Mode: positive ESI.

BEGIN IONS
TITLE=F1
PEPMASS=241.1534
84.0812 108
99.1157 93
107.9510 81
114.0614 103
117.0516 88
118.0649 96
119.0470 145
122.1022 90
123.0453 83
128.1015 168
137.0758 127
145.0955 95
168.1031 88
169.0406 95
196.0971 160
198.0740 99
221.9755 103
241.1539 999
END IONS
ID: Tentative composition C12H21N2O3+. A better scan would help confirm this. Elutes at 0.8 min.

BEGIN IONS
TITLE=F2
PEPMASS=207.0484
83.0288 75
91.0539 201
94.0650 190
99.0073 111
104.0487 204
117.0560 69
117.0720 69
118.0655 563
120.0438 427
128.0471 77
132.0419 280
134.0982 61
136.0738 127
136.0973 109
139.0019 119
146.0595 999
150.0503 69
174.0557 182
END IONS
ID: Tentative composition C7H11O7+. The call may need more than this one scan. Some main peaks are unassigned, so the spectrum may be mixed. Elutes at 0.9 min.

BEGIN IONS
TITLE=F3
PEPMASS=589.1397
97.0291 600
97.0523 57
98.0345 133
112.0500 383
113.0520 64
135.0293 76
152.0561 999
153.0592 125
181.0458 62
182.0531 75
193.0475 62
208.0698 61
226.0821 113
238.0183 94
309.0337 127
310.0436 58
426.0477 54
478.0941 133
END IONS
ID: Peaks explained: 238.0183 C6H8NO9+, 112.0500 C4H6N3O+, 97.0291 C5H5O2+. [M+H]+ of C19H25N8O12P; a weak lead is Nc1ccn(C2OC(COP(=O)(O)OC3C(CO)OC(n4cnc5c(=O)[nH]c(N)nc54)C3O)C(O)C2O)c(=O)n1 or something close to it. Elutes at 0.9 min.
Ranked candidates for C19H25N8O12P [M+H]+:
- Nc1ccn(C2OC(COP(=O)(O)OC3C(CO)OC(n4cnc5c(=O)[nH]c(N)nc54)C3O)C(O)C2O)c(=O)n1, p=14%
- N=c1ccn(C2OC(CO)C(O)C2OP(=O)(O)OCC2OC(n3cnc4c(O)nc(=N)[nH]c43)C(O)C2O)c(O)n1, p=12%
- Nc1ccn(C2OC(CO)C(OP(=O)(O)OCC3OC(n4cnc5c(=O)[nH]c(N)nc54)C(O)C3O)C2O)c(=O)n1, p=6%
- not listed, p=68%

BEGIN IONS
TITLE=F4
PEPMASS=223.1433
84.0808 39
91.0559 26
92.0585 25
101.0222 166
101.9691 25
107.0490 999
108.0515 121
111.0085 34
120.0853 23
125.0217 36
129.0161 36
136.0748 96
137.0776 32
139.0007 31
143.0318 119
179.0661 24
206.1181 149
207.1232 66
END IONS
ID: The ion is C12H19N2O2+. A better scan would help confirm this. Elutes at 0.9 min.

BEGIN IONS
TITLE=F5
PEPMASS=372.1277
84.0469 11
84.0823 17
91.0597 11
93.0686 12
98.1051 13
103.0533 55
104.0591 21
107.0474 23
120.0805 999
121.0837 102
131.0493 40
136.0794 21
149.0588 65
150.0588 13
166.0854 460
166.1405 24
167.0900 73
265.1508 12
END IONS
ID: Main product ions: 166.0854 C9H12NO2+, 149.0588 C9H9O2+, 120.0805 C8H10N+, 103.0533 C8H7+. Likely formula C16H21NO9 ([M+H]+, ion C16H22NO9+). Likely class: Carboxylic acids and derivatives. Elutes at 0.9 min.

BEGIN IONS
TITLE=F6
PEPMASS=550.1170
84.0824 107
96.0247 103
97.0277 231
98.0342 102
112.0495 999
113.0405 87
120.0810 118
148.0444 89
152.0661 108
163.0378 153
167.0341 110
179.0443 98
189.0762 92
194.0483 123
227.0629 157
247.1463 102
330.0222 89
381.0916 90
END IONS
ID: Fragment formulas: 112.0495 C4H6N3O+, 97.0277 C5H5O2+. Tentative composition C18H25N5O13P+. Elutes at 1.0 min.
Ranked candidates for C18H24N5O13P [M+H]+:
- Nc1ccn(C2OC(CO)C(OP(=O)(O)OCC3OC(n4ccc(=O)[nH]c4=O)C(O)C3O)C2O)c(=O)n1, p=39%
- Nc1ccn(C2OC(COP(=O)(O)OC3C(CO)OC(n4ccc(=O)[nH]c4=O)C3O)C(O)C2O)c(=O)n1, p=8%
- not listed, p=53%

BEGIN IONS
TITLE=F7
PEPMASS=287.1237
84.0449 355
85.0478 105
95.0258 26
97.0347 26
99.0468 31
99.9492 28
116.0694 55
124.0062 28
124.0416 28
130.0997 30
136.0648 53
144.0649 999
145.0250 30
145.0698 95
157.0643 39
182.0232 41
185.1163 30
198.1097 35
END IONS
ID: Possibly a dimer of the ion at 144.0649. Precursor loses C8H13NO5 to 84.0449. Low-mass fragments fit 144.0649 C6H10NO3+, 116.0694 C5H10NO2+, 84.0449 C4H6NO+. Possible markers: 84.0449 (glutamate or glutamine fragment). Elutes at 1.0 min.

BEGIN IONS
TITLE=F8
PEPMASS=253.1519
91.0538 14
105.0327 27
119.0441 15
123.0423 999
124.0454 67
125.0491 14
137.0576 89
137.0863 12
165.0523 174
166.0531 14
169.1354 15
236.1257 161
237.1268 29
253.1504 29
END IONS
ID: Formula candidates: C11H22N2NaO3+ (74% of fragment height). Precursor loses NH3 to 236.1257. Elutes at 1.0 min.

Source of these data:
Species: Solanum tuberosum
Instrument: maXis Impact
Strain: Purple Majesty
Flesh color: Purple
Treatment: Steamed
Method: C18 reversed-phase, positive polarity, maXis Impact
Material: potato tuber
Project: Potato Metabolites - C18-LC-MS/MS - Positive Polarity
Keywords: Potato metabolites
Accession: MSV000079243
